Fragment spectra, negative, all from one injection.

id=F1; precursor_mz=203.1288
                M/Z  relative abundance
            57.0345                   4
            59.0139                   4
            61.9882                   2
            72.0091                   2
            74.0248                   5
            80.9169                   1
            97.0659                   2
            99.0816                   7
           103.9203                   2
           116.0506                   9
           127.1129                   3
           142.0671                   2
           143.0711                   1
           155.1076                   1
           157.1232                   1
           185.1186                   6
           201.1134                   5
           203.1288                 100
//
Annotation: The ion is C10H19O4-. CE 27.5.

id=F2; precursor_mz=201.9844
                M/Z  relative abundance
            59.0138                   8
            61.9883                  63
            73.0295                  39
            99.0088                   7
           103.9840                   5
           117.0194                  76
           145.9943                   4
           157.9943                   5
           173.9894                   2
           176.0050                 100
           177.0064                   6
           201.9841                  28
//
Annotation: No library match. No confident formula. CE 27.5.

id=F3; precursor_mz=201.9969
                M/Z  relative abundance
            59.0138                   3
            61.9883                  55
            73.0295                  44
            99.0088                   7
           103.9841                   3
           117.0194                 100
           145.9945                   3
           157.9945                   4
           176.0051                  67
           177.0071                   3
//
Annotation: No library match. No confident formula. CE 27.5.

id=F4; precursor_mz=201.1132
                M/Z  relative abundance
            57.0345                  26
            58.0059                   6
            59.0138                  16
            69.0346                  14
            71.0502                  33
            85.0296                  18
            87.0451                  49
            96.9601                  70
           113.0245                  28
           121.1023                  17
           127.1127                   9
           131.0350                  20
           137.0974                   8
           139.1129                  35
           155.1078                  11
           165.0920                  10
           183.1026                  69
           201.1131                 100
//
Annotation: The ion is C10H17O4-. (p = 1.00). CE 27.5.
Fragment ions: 57.0345 = C3H5O-; 59.0138 = C2H3O2-; 69.0346 = C4H5O-; 71.0502 = C4H7O-; 85.0296 = C4H5O2-; 87.0451 = C4H7O2-; 113.0245 = C5H5O3- (loss of C5H12O); 121.1023 = C9H13- (loss of CH4O4); 127.1127 = C8H15O- (loss of C2H2O3); 131.0350 = C5H7O4- (loss of C5H10); 137.0974 = C9H13O- (loss of CH2O2 + H2O); 139.1129 = C9H15O- (loss of CH2O3); 155.1078 = C9H15O2- (loss of CH2O2); 165.0920 = C10H13O2- (loss of 2 H2O); 183.1026 = C10H15O3- (loss of H2O); 201.1131 = precursor

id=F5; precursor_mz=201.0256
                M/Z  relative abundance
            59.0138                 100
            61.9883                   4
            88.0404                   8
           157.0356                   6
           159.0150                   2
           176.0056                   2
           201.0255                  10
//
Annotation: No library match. No confident formula. CE 27.5.

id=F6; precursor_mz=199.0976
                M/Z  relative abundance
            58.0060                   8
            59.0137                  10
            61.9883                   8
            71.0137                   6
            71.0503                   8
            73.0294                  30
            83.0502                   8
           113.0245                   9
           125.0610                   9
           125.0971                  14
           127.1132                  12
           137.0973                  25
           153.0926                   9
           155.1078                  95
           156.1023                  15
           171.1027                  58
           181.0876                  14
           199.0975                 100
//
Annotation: Tentative composition C10H15O4-. The call may need more than this one scan. (p = 0.82). CE 27.5.
Fragment ions: 59.0137 = C2H3O2-; 71.0137 = C3H3O2-; 71.0503 = C4H7O-; 73.0294 = C3H5O2-; 83.0502 = C5H7O-; 113.0245 = C5H5O3- (loss of C5H10O); 125.0610 = C7H9O2- (loss of C3H6O2); 125.0971 = C8H13O- (loss of C2H2O3); 127.1132 = C8H15O- (loss of C2O3); 137.0973 = C9H13O- (loss of CH2O3); 153.0926 = C9H13O2- (loss of CH2O2); 155.1078 = C9H15O2- (loss of CO2); 171.1027 = C9H15O3- (loss of CO); 181.0876 = C10H13O3- (loss of H2O); 199.0975 = precursor

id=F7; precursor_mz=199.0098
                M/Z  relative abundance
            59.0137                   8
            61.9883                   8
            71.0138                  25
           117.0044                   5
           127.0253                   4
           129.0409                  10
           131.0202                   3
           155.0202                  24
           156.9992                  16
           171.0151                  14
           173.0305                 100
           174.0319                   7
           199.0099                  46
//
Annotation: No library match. No confident formula. Mass differences fit CO to 171.0151, C2H2O to 156.9992, CO2 to 155.0202. CE 27.5.

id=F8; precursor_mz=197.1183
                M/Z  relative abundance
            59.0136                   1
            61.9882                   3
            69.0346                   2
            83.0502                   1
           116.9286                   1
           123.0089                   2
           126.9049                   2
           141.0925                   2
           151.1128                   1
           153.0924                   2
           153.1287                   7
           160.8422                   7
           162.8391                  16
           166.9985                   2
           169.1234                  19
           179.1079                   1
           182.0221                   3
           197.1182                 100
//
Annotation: The ion is C11H17O3-. CE 27.5.

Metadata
Source given for the study: Lycium chinense
MS platform: Q Exactive
Data set: Reference metabolome of Lycium chinense, several tissues, redundant spectra removed
